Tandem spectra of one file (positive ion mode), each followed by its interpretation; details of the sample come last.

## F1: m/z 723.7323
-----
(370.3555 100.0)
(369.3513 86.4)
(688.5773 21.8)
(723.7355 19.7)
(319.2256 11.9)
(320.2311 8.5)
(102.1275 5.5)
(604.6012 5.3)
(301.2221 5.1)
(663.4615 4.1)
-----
Small ions: 102.1275 C6H16N+. Candidate ion formulas, none certain: C46H95N2O3+ 0.18. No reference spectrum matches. RT 8.6 min.

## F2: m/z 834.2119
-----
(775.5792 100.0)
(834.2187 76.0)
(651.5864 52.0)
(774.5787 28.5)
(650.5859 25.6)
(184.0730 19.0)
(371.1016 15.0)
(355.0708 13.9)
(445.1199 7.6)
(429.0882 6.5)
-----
Reads as siloxane background ion. This scan alone may not settle the call. RT 7.4 min.

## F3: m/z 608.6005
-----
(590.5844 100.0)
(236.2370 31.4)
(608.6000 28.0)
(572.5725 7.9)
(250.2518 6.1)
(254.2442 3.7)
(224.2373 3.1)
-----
A weak lead: Cer 39:1;O2, C39H77NO3, [M+H]+. RT 8.4 min.
Annotated peaks: 608.6000: precursor | 590.5844: C39H76NO2+ loss of H2O | 572.5725: C39H74NO+ loss of 2 H2O | 250.2518: C17H32N+ | 236.2370: C16H30N+

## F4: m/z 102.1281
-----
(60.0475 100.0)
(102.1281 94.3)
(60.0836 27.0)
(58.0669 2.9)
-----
Best ion formula, uncertain: C6H16N+. RT 7.6 min.

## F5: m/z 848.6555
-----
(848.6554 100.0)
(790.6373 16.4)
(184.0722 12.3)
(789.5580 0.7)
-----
Best ion formula, uncertain: C50H91NO7P+. This scan alone may not settle the call. RT 7.7 min.

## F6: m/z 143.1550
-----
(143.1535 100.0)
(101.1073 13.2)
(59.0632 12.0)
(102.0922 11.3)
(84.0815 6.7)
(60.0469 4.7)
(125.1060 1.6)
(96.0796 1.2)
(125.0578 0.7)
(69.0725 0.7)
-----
Likely formula C8H18N2 ([M+H]+, ion C8H19N2+). RT 8.0 min.

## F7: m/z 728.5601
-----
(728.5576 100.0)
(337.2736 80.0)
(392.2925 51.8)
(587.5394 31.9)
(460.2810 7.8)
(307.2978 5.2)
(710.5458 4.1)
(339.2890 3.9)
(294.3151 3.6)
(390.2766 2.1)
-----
A weak lead: PE O-36:3, C41H78NO7P, [M+H]+. RT 7.4 min.
Annotated peaks: 728.5576: precursor | 710.5458: C41H77NO6P+ loss of H2O | 587.5394: C39H71O3+ loss of C2H8NO4P | 460.2810: C23H43NO6P+ | 339.2890: C21H39O3+ | 337.2736: C21H37O3+ | 307.2978: C21H39O+ | 294.3151: C20H40N+

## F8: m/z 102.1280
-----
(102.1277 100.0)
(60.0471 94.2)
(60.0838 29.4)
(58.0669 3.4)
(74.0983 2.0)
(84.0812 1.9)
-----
Best ion formula, uncertain: C6H16N+. Much of the strong signal is not assigned to this ion. RT 8.5 min.

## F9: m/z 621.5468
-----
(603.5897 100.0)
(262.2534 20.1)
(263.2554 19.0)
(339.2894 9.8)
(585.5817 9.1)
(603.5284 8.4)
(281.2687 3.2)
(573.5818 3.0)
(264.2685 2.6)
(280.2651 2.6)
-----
Best ion formula, uncertain: C39H73O5+. Much of the strong signal is not assigned to this ion. RT 8.2 min.

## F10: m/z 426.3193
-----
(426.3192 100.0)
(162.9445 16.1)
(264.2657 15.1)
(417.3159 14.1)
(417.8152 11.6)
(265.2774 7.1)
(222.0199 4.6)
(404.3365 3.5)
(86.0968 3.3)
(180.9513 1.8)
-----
Neutral losses: C6H10O5 to 264.2657. Small ions: 86.0968 C5H12N+. No formula scored well. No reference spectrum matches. RT 7.7 min.

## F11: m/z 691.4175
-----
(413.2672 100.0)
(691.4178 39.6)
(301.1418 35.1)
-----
The ion is C40H60NaO8+. This scan alone may not settle the call. RT 8.5 min.

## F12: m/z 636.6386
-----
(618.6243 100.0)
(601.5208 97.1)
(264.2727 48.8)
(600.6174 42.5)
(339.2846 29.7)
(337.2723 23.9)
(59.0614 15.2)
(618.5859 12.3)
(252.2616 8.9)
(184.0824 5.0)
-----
Neutral losses: H2O to 618.6243, 2 H2O to 600.6174. No formula scored well. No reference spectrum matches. RT 8.2 min.

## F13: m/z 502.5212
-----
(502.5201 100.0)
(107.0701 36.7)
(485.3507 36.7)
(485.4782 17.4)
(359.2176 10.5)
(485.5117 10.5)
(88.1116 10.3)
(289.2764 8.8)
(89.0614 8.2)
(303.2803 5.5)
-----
Small ions: 107.0701 C4H11O3+, 88.1116 C5H14N+. No formula scored well. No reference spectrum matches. RT 8.4 min.

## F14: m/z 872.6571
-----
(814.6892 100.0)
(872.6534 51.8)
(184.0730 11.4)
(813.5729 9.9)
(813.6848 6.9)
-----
Best ion formula, uncertain: C50H92NNaO7P+. This scan alone may not settle the call. Much of the strong signal is not assigned to this ion. RT 7.8 min.

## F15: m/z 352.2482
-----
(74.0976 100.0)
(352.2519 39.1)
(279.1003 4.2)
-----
Best ion formula, uncertain: C20H34NO4+. This scan alone may not settle the call. RT 8.5 min.

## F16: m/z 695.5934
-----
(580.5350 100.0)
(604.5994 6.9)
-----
Best ion formula, uncertain: C41H79N2O6+. This ion alone may not settle the call. RT 8.5 min.
Annotated peaks: 604.5994: C40H78NO2+ loss of CHNO4 | 580.5350: C39H68N2O+•

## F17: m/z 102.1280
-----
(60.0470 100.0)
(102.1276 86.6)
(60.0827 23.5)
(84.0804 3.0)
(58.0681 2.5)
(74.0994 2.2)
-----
Best ion formula, uncertain: C6H16N+. Much of the strong signal is not assigned to this ion. RT 8.0 min.

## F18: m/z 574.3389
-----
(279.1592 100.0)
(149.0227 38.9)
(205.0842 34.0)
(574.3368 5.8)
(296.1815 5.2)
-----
Tentatively Dibutyl phthalate, CCCCOC(=O)c1ccccc1C(=O)OCCCC or a related isomer (C16H22O4, [2M+NH4]+). This ion alone may not settle the call. RT 8.4 min.
Annotated peaks: 574.3368: precursor | 279.1592: C16H23O4+ | 149.0227: C8H5O3+

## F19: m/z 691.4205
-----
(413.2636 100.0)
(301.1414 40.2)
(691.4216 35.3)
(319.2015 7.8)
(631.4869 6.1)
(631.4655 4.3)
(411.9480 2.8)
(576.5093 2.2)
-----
Best ion formula, uncertain: C40H60NaO8+. This scan alone may not settle the call. RT 7.7 min.
Annotated peaks: 691.4216: precursor | 413.2636: C24H38NaO4+ | 319.2015: C21H28NaO+

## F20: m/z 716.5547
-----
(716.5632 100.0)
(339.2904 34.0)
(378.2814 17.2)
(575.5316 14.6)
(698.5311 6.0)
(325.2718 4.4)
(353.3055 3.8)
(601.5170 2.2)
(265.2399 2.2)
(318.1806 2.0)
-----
Likely formula C40H78NO7P ([M+H]+, ion C40H79NO7P+). Class: Glycerophospholipids. RT 7.5 min.
Annotated peaks: 716.5632: precursor | 601.5170: C39H69O4+ loss of CH10NO3P | 378.2814: C26H36NO+ | 353.3055: C22H41O3+ | 339.2904: C21H39O3+ | 325.2718: C20H37O3+ | 318.1806: C15H29NO4P+

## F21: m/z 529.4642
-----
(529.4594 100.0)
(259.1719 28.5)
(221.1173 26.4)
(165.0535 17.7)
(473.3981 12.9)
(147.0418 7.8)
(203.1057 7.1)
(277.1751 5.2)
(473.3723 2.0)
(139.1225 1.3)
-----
The ion is C35H61O3+. RT 8.4 min.
Annotated peaks: 529.4594: precursor | 473.3981: C31H53O3+ loss of C4H8 | 221.1173: C13H17O3+ | 203.1057: C13H15O2+ | 165.0535: C9H9O3+

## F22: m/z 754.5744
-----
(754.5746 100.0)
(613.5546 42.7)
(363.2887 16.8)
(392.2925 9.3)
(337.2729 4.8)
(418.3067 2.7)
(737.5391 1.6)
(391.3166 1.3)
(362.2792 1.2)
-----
A weak lead: PE O-38:4, C43H80NO7P, [M+H]+. RT 7.4 min.
Annotated peaks: 754.5746: precursor | 613.5546: C41H73O3+ loss of C2H8NO4P | 418.3067: C22H45NO4P+ | 363.2887: C23H39O3+ | 337.2729: C21H37O3+

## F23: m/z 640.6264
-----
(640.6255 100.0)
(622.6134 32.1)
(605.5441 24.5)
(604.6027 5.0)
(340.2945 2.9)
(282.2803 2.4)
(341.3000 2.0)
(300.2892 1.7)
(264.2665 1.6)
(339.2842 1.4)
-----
A weak lead: Cer 40:0;O3, C40H81NO4, [M+H]+. RT 8.3 min.
Annotated peaks: 640.6255: precursor | 622.6134: C40H80NO3+ loss of H2O | 604.6027: C40H78NO2+ loss of 2 H2O | 300.2892: C18H38NO2+ | 282.2803: C18H36NO+

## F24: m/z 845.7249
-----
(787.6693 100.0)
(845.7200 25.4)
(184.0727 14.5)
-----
Likely the lipid HexCer 42:1;O3 (C48H93NO9, [M+NH4]+). This scan alone may not settle the call. RT 7.7 min.
Annotated peaks: 845.7200: precursor | 787.6693: C46H91O9+ loss of C2H6N2 | 184.0727: C9H12O4+•

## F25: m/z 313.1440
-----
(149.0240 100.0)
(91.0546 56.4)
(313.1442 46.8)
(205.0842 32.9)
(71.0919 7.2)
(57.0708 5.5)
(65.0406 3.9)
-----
Likely Benzyl butyl phthalate, CCCCOC(=O)c1ccccc1C(=O)OCc1ccccc1 or a close isomer (C19H20O4, [M+H]+). Class: Benzene and substituted derivatives. RT 7.7 min.
Annotated peaks: 313.1442: precursor | 149.0240: C8H5O3+ loss of C11H16O | 91.0546: C7H7+ | 57.0708: C4H9+
Structure candidates for C19H20O4 [M+H]+, most likely first: 0.72 Benzyl butyl phthalate, CCCCOC(=O)c1ccccc1C(=O)OCc1ccccc1 | 0.28 something else

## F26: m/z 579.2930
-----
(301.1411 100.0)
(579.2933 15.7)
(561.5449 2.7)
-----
Best ion formula, uncertain: C32H44NaO8+. This scan alone may not settle the call. RT 7.4 min.
Annotated peaks: 579.2933: precursor | 301.1411: C16H22NaO4+

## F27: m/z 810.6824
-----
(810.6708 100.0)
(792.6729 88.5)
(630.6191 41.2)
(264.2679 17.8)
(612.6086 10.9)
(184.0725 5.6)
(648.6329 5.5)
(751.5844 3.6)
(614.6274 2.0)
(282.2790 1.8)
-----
A weak lead: HexCer 42:2;O2, C48H91NO8, [M+H]+. RT 8.0 min.
Annotated peaks: 792.6729: C48H90NO7+ loss of H2O | 630.6191: C42H80NO2+ loss of C6H12O6 | 612.6086: C42H78NO+ loss of C6H14O7 | 264.2679: C18H34N+

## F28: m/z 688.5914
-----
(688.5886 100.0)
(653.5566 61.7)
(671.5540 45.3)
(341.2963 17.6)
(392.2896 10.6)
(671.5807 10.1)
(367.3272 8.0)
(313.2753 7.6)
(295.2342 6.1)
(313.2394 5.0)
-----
The ion is C43H78NO5+. This scan alone may not settle the call. RT 8.2 min.

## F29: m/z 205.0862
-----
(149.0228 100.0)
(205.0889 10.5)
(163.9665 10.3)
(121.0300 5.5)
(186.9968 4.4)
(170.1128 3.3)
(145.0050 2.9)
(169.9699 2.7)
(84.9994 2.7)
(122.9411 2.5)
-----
Likely Monobutyl phthalate, CCCCOC(=O)c1ccccc1C(=O)O or a close isomer (C12H14O4, [M+H-H2O]+). Class: Benzene and substituted derivatives. RT 7.9 min.
Annotated peaks: 149.0228: C8H5O3+ loss of C4H8
Structure candidates for C12H14O4 [M+H-H2O]+, most likely first: 0.39 Monobutyl phthalate, CCCCOC(=O)c1ccccc1C(=O)O | 0.61 something else

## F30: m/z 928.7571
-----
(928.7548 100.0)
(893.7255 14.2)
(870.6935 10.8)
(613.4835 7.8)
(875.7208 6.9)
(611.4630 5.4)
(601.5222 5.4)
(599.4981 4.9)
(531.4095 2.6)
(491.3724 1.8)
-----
Best ion formula, uncertain: C57H102NO8+. RT 8.4 min.
Annotated peaks: 928.7548: precursor | 893.7255: C57H97O7+ loss of H2O + NH3 | 875.7208: C53H97NO8+• | 870.6935: C54H94O8+• | 613.4835: C39H65O5+ | 611.4630: C39H63O5+ | 601.5222: C39H69O4+ | 491.3724: C30H51O5+

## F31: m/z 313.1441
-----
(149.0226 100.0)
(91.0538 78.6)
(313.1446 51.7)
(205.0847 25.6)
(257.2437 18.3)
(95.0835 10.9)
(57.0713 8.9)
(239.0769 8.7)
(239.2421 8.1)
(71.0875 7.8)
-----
Likely Benzyl butyl phthalate, CCCCOC(=O)c1ccccc1C(=O)OCc1ccccc1 or a close isomer (C19H20O4, [M+H]+). Class: Benzene and substituted derivatives. This scan alone may not settle the call. RT 8.1 min.
Annotated peaks: 313.1446: precursor | 205.0847: C12H13O3+ loss of C7H8O | 149.0226: C8H5O3+ loss of C11H16O | 91.0538: C7H7+
Structure candidates for C19H20O4 [M+H]+, most likely first: 0.79 Benzyl butyl phthalate, CCCCOC(=O)c1ccccc1C(=O)OCc1ccccc1 | 0.21 something else

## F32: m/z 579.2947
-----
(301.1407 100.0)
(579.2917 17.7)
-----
Best ion formula, uncertain: C32H44NaO8+. RT 8.1 min.
Annotated peaks: 579.2917: precursor | 301.1407: C16H22NaO4+

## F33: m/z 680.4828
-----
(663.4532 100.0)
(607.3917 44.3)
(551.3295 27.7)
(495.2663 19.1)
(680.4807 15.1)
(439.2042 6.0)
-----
[M+NH4]+ of C42H63O4P; best candidate, uncertain: Tris(2,4-di-tert-butylphenyl)phosphate, CC(C)(C)c1ccc(OP(=O)(Oc2ccc(C(C)(C)C)cc2C(C)(C)C)Oc2ccc(C(C)(C)C)cc2C(C)(C)C)c(C(C)(C)C)c1. Class: Organic phosphoric acids and derivatives. RT 7.7 min.
Annotated peaks: 680.4807: precursor | 663.4532: C42H64O4P+ loss of NH3 | 607.3917: C38H56O4P+ loss of C4H11N | 551.3295: C34H48O4P+ loss of C8H19N | 495.2663: C30H40O4P+ loss of C12H27N | 439.2042: C26H32O4P+
Structure candidates for C42H63O4P [M+NH4]+, most likely first: 0.61 Tris(2,4-di-tert-butylphenyl)phosphate, CC(C)(C)c1ccc(OP(=O)(Oc2ccc(C(C)(C)C)cc2C(C)(C)C)Oc2ccc(C(C)(C)C)cc2C(C)(C)C)c(C(C)(C)C)c1 | 0.04 tris(3,5-ditert-butylphenyl) phosphate, CC(C)(C)c1cc(OP(=O)(Oc2cc(C(C)(C)C)cc(C(C)(C)C)c2)Oc2cc(C(C)(C)C)cc(C(C)(C)C)c2)cc(C(C)(C)C)c1 | 0.35 something else

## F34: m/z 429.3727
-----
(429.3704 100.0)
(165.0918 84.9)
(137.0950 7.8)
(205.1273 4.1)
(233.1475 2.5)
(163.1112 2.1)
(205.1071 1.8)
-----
Likely formula C29H48O2 ([M+H]+, ion C29H49O2+). Class: Prenol lipids. RT 7.6 min.
Annotated peaks: 429.3704: precursor | 165.0918: C10H13O2+ | 137.0950: C9H13O+
Structure candidates for C29H48O2 [M+H]+, most likely first: 0.19 Cc1c(C)c2c(c(C)c1O)CCC(C)(C=CCC(C)CCCC(C)CCCC(C)C)O2 | 0.05 Cc1c(C)c2c(c(C)c1O)CCC(C)(CCCC(C)CCCC(C)CCC1CC1C)O2 | 0.04 C=C(C)C(CCC(C)CCCC(C)C)CCC1(C)CCc2c(C)c(O)c(C)c(C)c2O1 | 0.03 CCCCCCCCCCCCCC=CCC1(C)CCc2c(C)c(O)c(C)c(C)c2O1 | 0.69 something else

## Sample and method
Run type: pooled QC
Data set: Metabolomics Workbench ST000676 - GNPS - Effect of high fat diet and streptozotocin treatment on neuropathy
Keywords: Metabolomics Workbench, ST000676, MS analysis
